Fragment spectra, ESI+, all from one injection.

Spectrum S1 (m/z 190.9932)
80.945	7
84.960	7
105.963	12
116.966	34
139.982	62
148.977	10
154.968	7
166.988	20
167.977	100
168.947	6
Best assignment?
Reads as inorganic or metal-containing ion. tR 9.7 min.

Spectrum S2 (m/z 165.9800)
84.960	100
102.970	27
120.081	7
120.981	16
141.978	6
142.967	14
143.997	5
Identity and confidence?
Reads as inorganic or metal-containing ion. tR 9.7 min.

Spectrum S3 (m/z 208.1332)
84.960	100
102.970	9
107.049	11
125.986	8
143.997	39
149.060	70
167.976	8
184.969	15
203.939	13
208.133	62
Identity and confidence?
Main product ions: 149.060 C9H9O2+, 107.049 C7H7O+. Ion formula probably C12H18NO2+. Some main peaks are unassigned, so the spectrum may be mixed. tR 9.8 min.

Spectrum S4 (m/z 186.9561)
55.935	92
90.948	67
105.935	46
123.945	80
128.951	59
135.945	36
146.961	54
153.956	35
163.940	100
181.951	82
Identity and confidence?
Reads as inorganic or metal-containing ion. tR 9.8 min.

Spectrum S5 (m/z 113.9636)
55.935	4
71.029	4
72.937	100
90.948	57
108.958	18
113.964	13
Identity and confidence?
Likely iron adduct ion: FeC2H4NO+. tR 9.8 min.

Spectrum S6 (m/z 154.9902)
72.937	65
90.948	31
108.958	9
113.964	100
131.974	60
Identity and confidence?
Reads as inorganic or metal-containing ion. tR 9.8 min.

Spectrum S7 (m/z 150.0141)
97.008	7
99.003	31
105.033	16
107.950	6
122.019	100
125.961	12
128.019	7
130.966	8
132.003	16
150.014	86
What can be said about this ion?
Neutral losses: H2O to 132.003, CO to 122.019. tR 9.8 min.

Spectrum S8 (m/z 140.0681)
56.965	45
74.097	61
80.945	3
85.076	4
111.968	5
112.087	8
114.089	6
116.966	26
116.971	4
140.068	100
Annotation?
Unknown. tR 9.9 min.

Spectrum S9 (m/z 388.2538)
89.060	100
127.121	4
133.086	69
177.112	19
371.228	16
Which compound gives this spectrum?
Fragment formulas: 371.228 C16H35O9+, 177.112 C8H17O4+, 133.086 C6H13O3+, 89.060 C4H9O2+. [M+NH4]+ of C16H34O9, probably Octaethylene glycol, OCCOCCOCCOCCOCCOCCOCCOCCO. tR 9.9 min.
Ranked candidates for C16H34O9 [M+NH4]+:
Octaethylene glycol, OCCOCCOCCOCCOCCOCCOCCOCCO 90%
other 10%

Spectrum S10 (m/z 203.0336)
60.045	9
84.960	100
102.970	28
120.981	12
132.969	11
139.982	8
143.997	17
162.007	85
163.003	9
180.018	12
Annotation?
Likely calcium adduct ion: CaC5H11N2O4+. tR 9.9 min.

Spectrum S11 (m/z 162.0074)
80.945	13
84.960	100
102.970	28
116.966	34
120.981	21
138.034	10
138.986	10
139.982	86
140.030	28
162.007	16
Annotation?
Reads as inorganic or metal-containing ion. tR 9.9 min.

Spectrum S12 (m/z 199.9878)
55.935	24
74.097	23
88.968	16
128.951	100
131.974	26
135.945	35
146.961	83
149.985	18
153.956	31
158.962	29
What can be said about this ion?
Reads as inorganic or metal-containing ion. tR 10.0 min.

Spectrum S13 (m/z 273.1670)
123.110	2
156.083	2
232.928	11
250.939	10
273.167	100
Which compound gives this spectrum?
Composition C12H26NaO5+; not identified further. This ion alone may not settle the call. tR 10.0 min.

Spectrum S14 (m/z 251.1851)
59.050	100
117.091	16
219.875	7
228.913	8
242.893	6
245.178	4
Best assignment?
Fragment formulas: 117.091 C6H13O2+, 59.050 C3H7O+. [M+H]+ of C12H26O5; a weak lead is Tetrapropylene glycol, CC(O)COC(C)COC(C)COC(C)CO or something close to it. tR 10.0 min.
Ranked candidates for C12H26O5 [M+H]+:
Tetrapropylene glycol, CC(O)COC(C)COC(C)COC(C)CO 48%
CC(O)COCC(C)OC(C)COCC(C)O 7%
1-[2-[2-(2-hydroxypropoxy)propoxy]propoxy]propan-2-ol, CC(O)COCC(C)OCC(C)OCC(C)O 6%
3-[3-[3-(3-hydroxypropoxy)propoxy]propoxy]propan-1-ol, OCCCOCCCOCCCOCCCO 4%
other 35%

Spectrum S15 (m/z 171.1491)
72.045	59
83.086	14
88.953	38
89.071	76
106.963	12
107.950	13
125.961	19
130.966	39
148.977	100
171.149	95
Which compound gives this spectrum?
Fragment formulas: 89.071 C3H9N2O+, 83.086 C6H11+, 72.045 C3H6NO+. Ion formula probably C9H19N2O+. tR 10.0 min.

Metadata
Mass spectrometer: Q Exactive
Sample metadata: method: C18 reversed-phase, positive mode, Q Exactive; run type: blank
Project: SEED - - part 1 Jan 2018
